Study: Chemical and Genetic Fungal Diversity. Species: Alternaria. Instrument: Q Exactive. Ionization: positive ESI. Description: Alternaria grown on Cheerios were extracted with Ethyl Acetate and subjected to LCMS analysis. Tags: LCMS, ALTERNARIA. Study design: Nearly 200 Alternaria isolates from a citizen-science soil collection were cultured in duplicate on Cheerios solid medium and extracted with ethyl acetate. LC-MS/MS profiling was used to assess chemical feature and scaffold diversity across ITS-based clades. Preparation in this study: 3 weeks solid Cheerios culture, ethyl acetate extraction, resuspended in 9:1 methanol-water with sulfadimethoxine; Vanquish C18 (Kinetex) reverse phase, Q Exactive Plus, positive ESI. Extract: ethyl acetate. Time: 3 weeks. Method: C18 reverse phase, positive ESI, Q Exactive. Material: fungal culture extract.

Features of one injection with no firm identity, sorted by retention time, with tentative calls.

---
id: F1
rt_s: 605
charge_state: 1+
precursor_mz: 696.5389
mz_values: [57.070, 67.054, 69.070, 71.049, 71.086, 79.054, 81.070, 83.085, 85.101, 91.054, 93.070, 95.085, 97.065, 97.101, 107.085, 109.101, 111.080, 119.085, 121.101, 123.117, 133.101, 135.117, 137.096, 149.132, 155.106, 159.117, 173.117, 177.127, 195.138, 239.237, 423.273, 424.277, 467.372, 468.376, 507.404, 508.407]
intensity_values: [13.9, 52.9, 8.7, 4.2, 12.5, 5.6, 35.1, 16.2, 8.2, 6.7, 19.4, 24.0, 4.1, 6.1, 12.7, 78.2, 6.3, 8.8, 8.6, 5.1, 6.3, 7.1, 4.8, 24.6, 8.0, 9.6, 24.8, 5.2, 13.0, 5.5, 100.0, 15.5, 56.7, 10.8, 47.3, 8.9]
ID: Tentative composition C40H74NO8+.
Peak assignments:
  507.404 C31H55O5+
  467.372 C28H51O5+
  423.273 C24H39O6+
  239.237 C16H31O+
  195.138 C12H19O2+
  177.127 C12H17O+
  173.117 C9H17O3+
  159.117 C12H15+
  155.106 C9H15O2+
  149.132 C11H17+
  137.096 C9H13O+
  135.117 C10H15+
  133.101 C10H13+
  123.117 C9H15+
  121.101 C9H13+
  119.085 C9H11+
  111.080 C7H11O+
  109.101 C8H13+
  107.085 C8H11+
  97.101 C7H13+
  97.065 C6H9O+
  95.085 C7H11+
  93.070 C7H9+
  91.054 C7H7+
  85.101 C6H13+
  83.085 C6H11+
  81.070 C6H9+
  79.054 C6H7+
  71.086 C5H11+
  71.049 C4H7O+
  69.070 C5H9+
  67.054 C5H7+
  57.070 C4H9+

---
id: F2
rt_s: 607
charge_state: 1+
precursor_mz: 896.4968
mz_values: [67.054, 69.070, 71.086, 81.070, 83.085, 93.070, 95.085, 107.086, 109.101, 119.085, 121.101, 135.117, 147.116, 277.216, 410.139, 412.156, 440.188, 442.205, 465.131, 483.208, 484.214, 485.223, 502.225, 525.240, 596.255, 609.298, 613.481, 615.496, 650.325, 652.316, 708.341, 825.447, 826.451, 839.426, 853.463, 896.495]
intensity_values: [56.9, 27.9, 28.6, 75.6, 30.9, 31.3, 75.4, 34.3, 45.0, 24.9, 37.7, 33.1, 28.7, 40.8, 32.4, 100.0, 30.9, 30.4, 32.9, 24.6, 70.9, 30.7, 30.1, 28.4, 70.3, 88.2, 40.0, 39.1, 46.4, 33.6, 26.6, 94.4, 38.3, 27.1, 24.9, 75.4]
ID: Fragments with one fitting formula: 147.116 C11H15+, 135.117 C10H15+, 121.101 C9H13+, 119.085 C9H11+, 109.101 C8H13+, 107.086 C8H11+, 95.085 C7H11+, 93.070 C7H9+, 83.085 C6H11+, 81.070 C6H9+, 71.086 C5H11+, 69.070 C5H9+, 67.054 C5H7+.

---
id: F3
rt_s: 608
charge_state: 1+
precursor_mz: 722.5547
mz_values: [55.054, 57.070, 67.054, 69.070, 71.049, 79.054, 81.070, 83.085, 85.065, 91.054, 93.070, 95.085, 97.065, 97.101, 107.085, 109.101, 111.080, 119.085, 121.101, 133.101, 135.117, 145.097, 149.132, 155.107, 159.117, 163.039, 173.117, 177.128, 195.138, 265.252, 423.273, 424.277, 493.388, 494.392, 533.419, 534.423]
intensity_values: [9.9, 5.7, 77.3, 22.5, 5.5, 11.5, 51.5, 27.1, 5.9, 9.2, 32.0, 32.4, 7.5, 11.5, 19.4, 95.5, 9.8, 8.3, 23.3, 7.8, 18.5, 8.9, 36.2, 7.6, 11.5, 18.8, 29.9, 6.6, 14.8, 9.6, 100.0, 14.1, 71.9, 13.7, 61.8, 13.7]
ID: Tentative composition C42H76NO8+.
Peak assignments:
  533.419 C33H57O5+
  493.388 C30H53O5+
  423.273 C24H39O6+
  265.252 C18H33O+
  195.138 C12H19O2+
  177.128 C12H17O+
  173.117 C9H17O3+
  163.039 C9H7O3+
  159.117 C12H15+
  155.107 C9H15O2+
  149.132 C11H17+
  135.117 C10H15+
  133.101 C10H13+
  121.101 C9H13+
  119.085 C9H11+
  111.080 C7H11O+
  109.101 C8H13+
  107.085 C8H11+
  97.101 C7H13+
  97.065 C6H9O+
  95.085 C7H11+
  93.070 C7H9+
  91.054 C7H7+
  85.065 C5H9O+
  83.085 C6H11+
  81.070 C6H9+
  79.054 C6H7+
  71.049 C4H7O+
  69.070 C5H9+
  67.054 C5H7+
  57.070 C4H9+
  55.054 C4H7+

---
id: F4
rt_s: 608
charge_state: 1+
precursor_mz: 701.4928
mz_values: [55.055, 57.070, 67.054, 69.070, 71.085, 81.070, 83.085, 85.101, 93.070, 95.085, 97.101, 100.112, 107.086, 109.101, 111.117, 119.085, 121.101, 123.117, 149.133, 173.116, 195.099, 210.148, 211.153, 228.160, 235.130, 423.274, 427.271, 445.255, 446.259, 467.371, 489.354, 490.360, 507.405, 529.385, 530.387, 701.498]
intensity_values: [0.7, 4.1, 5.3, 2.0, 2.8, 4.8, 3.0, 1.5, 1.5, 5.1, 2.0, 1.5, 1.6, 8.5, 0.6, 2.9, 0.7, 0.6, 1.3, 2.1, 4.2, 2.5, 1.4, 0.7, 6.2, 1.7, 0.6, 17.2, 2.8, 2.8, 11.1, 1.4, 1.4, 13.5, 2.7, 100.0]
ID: Tentative composition C40H70NaO8+. Confidence 0.56.
Peak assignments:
  701.498 precursor
  529.385 C31H54NaO5+
  507.405 C31H55O5+
  489.354 C28H50NaO5+
  445.255 C24H38NaO6+
  423.274 C24H39O6+
  235.130 C12H20NaO3+
  195.099 C9H16NaO3+
  173.116 C9H17O3+
  149.133 C11H17+
  121.101 C9H13+
  119.085 C9H11+
  109.101 C8H13+
  107.086 C8H11+
  97.101 C7H13+
  95.085 C7H11+
  93.070 C7H9+
  85.101 C6H13+
  83.085 C6H11+
  81.070 C6H9+
  71.085 C5H11+
  69.070 C5H9+
  67.054 C5H7+
  57.070 C4H9+
  55.055 C4H7+

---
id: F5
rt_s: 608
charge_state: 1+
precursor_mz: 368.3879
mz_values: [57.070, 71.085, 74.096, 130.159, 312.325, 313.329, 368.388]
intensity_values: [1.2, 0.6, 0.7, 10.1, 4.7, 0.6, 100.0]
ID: Tentatively N,N-dibutylhexadecanamide, CCCCCCCCCCCCCCCC(=O)N(CCCC)CCCC or a related isomer (C24H49NO, [M+H]+). Confidence 0.51.
Candidates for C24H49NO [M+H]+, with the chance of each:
  N,N-dibutylhexadecanamide, CCCCCCCCCCCCCCCC(=O)N(CCCC)CCCC, p=0.51
  something else, p=0.49
Peak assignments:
  368.388 precursor
  312.325 C20H42NO+ loss of C4H8
  130.159 C8H20N+
  74.096 C4H12N+
  71.085 C5H11+
  57.070 C4H9+

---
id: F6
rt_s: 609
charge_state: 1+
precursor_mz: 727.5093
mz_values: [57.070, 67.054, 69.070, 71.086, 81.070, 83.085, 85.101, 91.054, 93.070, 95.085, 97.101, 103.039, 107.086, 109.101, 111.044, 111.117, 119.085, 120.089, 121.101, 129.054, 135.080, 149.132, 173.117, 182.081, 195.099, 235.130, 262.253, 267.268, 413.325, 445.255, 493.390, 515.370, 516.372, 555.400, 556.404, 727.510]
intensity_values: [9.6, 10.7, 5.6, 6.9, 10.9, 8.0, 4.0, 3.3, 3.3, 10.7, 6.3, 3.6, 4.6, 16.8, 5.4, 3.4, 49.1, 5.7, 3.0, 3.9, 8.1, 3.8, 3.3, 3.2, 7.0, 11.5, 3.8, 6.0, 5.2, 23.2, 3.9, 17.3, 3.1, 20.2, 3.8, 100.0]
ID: Tentative composition C42H72NaO8+.
Peak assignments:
  727.510 precursor
  555.400 C33H56NaO5+
  515.370 C30H52NaO5+
  445.255 C24H38NaO6+
  413.325 C24H45O5+
  267.268 C18H35O+
  235.130 C12H20NaO3+
  195.099 C9H16NaO3+
  173.117 C9H17O3+
  149.132 C11H17+
  135.080 C9H11O+
  129.054 C6H9O3+
  121.101 C9H13+
  119.085 C9H11+
  111.117 C8H15+
  111.044 C6H7O2+
  109.101 C8H13+
  107.086 C8H11+
  103.039 C4H7O3+
  97.101 C7H13+
  95.085 C7H11+
  93.070 C7H9+
  91.054 C7H7+
  85.101 C6H13+
  83.085 C6H11+
  81.070 C6H9+
  71.086 C5H11+
  69.070 C5H9+
  67.054 C5H7+
  57.070 C4H9+

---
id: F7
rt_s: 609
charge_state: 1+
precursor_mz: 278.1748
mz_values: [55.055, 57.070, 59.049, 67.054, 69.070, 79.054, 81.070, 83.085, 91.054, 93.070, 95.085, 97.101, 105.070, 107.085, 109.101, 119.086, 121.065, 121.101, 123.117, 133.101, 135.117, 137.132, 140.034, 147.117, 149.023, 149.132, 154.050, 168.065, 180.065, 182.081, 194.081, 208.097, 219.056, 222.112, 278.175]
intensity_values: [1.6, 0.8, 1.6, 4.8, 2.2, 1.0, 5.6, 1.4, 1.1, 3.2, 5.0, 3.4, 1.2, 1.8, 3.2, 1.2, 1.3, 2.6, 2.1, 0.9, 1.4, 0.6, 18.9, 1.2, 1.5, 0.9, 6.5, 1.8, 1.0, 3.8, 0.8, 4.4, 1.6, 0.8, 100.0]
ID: Ion C16H24NO3+, likely [M+H]+ of C16H23NO3; structure open. Confidence 0.89.
Candidates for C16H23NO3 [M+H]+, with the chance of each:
  Cordypyridone B, C=CC1(C)CC(C)CC(C)C1c1c(O)ccn(O)c1=O, p=0.33
  CC1CC(C)C2c3c(ccn(O)c3=O)OC(C)C2(C)C1, p=0.16
  C=CCC1CC(C)CC(C)C1c1c(O)ccn(O)c1=O, p=0.12
  Hypocrellutin A, CC1CC(C)C2c3c(ccn(O)c3=O)OC(C)(C1)C2C, p=0.10
  something else, p=0.29
Peak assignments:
  278.175 precursor
  222.112 C12H16NO3+ loss of C4H8
  208.097 C11H14NO3+ loss of C5H10
  182.081 C9H12NO3+ loss of C7H12
  180.065 C9H10NO3+ loss of C7H14
  168.065 C8H10NO3+
  154.050 C7H8NO3+
  149.132 C11H17+
  149.023 C8H5O3+
  147.117 C11H15+
  140.034 C6H6NO3+
  135.117 C10H15+
  133.101 C10H13+
  123.117 C9H15+
  121.101 C9H13+
  121.065 C8H9O+
  119.086 C9H11+
  109.101 C8H13+
  107.085 C8H11+
  105.070 C8H9+
  97.101 C7H13+
  95.085 C7H11+
  93.070 C7H9+
  91.054 C7H7+
  83.085 C6H11+
  81.070 C6H9+
  79.054 C6H7+
  69.070 C5H9+
  67.054 C5H7+
  59.049 C3H7O+
  57.070 C4H9+
  55.055 C4H7+

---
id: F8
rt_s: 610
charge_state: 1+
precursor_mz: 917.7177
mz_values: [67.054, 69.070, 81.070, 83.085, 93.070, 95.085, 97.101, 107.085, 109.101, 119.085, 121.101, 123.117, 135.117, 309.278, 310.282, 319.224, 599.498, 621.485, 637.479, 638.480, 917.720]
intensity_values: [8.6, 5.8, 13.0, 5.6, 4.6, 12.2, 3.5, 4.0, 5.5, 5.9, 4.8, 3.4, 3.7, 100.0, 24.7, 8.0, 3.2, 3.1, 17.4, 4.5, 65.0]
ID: Tentative composition C57H98NaO7+.
Peak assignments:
  917.720 precursor
  637.479 C39H66NaO5+
  319.224 C18H32NaO3+
  309.278 C20H37O2+
  121.101 C9H13+
  119.085 C9H11+
  109.101 C8H13+
  107.085 C8H11+
  95.085 C7H11+
  93.070 C7H9+
  83.085 C6H11+
  81.070 C6H9+
  69.070 C5H9+
  67.054 C5H7+

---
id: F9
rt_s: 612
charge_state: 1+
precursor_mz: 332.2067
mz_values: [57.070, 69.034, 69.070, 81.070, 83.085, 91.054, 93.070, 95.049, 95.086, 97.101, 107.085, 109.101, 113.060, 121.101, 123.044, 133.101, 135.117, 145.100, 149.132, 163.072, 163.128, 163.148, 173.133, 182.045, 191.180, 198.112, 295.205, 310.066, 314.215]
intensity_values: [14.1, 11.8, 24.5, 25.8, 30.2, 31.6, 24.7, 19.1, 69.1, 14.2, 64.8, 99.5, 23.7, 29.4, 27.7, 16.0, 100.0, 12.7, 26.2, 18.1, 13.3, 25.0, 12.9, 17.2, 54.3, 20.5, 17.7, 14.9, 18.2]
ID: Tentative composition C16H30NO6+. This scan alone may not settle the call. Confidence 0.71.
Peak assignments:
  198.112 C10H16NO3+
  191.180 C14H23+
  182.045 C8H8NO4+
  173.133 C13H17+
  163.148 C12H19+
  149.132 C11H17+
  145.100 C11H13+
  135.117 C10H15+
  133.101 C10H13+
  123.044 C7H7O2+
  121.101 C9H13+
  113.060 C6H9O2+
  109.101 C8H13+
  107.085 C8H11+
  97.101 C7H13+
  95.086 C7H11+
  95.049 C6H7O+
  93.070 C7H9+
  91.054 C7H7+
  83.085 C6H11+
  81.070 C6H9+
  69.070 C5H9+
  69.034 C4H5O+
  57.070 C4H9+

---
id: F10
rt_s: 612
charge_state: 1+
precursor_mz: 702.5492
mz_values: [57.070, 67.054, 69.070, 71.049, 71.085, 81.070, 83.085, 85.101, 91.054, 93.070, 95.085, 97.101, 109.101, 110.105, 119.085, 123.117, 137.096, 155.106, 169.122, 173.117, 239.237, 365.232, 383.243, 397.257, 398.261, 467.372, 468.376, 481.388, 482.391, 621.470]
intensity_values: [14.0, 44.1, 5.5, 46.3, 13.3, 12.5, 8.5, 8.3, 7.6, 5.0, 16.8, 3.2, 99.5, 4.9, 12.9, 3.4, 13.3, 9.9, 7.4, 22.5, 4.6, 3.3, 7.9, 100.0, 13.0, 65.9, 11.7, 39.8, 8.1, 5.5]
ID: Ion C39H76NO9+, likely [M+NH4]+ of C39H72O9; structure open. Confidence 0.93.
Peak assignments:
  621.470 C37H65O7+ loss of C2H11NO2
  481.388 C29H53O5+
  467.372 C28H51O5+
  383.243 C21H35O6+
  239.237 C16H31O+
  173.117 C9H17O3+
  169.122 C10H17O2+
  155.106 C9H15O2+
  137.096 C9H13O+
  119.085 C9H11+
  109.101 C8H13+
  95.085 C7H11+
  93.070 C7H9+
  91.054 C7H7+
  85.101 C6H13+
  83.085 C6H11+
  81.070 C6H9+
  71.085 C5H11+
  71.049 C4H7O+
  69.070 C5H9+
  67.054 C5H7+
  57.070 C4H9+

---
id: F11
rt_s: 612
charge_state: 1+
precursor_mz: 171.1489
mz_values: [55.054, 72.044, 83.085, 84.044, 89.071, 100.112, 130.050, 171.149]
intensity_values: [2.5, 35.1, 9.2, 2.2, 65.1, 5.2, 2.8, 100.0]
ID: Ion C9H19N2O+, likely [M+H]+ of C9H18N2O; structure open. Confidence 0.89.
Candidates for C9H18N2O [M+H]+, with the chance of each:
  3-Cyclohexyl-1,1-dimethylurea, CN(C)C(=O)NC1CCCCC1, p=0.28
  something else, p=0.72
Peak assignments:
  171.149 precursor
  100.112 C6H14N+ loss of C3H5NO
  89.071 C3H9N2O+ loss of C6H10
  83.085 C6H11+ loss of C3H8N2O
  72.044 C3H6NO+ loss of C6H13N

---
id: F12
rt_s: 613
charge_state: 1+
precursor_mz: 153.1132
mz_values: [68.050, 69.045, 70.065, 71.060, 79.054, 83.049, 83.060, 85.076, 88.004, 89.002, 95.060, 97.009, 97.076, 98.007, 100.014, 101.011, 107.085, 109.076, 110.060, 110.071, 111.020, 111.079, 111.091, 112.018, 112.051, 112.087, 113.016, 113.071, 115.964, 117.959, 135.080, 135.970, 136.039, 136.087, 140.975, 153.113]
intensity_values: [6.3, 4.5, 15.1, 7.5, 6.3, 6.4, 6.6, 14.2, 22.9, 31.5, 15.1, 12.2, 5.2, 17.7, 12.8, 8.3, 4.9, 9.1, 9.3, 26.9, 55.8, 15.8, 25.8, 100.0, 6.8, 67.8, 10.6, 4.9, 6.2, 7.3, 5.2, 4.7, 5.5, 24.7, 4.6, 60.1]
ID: Ion formula C7H13N4+; adduct and structure open.

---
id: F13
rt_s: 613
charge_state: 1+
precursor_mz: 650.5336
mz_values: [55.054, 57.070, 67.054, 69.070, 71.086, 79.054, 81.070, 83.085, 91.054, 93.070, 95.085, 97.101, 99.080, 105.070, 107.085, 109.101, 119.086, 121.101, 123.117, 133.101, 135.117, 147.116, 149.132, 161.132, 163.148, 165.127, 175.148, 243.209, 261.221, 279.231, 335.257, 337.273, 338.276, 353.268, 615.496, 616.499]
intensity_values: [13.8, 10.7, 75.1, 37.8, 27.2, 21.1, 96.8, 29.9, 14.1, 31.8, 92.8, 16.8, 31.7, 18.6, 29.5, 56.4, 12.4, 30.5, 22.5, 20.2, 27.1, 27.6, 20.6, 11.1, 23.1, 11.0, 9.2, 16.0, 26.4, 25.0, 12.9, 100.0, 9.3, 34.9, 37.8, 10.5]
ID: Tentative composition C39H72NO6+.
Peak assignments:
  615.496 C39H67O5+ loss of H2O + NH3
  353.268 C21H37O4+
  337.273 C21H37O3+
  335.257 C21H35O3+
  279.231 C18H31O2+
  261.221 C18H29O+
  175.148 C13H19+
  165.127 C11H17O+
  163.148 C12H19+
  161.132 C12H17+
  149.132 C11H17+
  147.116 C11H15+
  135.117 C10H15+
  133.101 C10H13+
  123.117 C9H15+
  121.101 C9H13+
  119.086 C9H11+
  109.101 C8H13+
  107.085 C8H11+
  105.070 C8H9+
  99.080 C6H11O+
  97.101 C7H13+
  95.085 C7H11+
  93.070 C7H9+
  91.054 C7H7+
  83.085 C6H11+
  81.070 C6H9+
  79.054 C6H7+
  71.086 C5H11+
  69.070 C5H9+
  67.054 C5H7+
  57.070 C4H9+
  55.054 C4H7+

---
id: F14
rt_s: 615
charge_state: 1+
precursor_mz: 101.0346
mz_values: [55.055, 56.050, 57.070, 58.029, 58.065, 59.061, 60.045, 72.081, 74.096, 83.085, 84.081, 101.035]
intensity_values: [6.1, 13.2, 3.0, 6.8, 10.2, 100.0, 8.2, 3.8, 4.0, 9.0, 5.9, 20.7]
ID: Ion C3H5N2O2+, likely [M+H]+ of C3H4N2O2; structure open.

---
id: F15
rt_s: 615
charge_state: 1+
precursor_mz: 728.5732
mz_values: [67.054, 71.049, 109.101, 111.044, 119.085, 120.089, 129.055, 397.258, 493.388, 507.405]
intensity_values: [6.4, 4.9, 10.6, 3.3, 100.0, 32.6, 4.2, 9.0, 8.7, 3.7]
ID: Fragments with one fitting formula: 119.085 C9H11+, 109.101 C8H13+, 67.054 C5H7+.

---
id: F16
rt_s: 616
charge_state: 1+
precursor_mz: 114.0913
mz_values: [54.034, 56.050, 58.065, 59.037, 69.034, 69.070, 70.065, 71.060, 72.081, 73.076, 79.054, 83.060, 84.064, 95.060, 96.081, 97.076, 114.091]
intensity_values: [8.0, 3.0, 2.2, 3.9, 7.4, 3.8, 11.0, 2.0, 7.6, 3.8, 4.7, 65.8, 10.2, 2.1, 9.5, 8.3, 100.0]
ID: Ion C6H12NO+, likely [M+H]+ of C6H11NO; structure open.
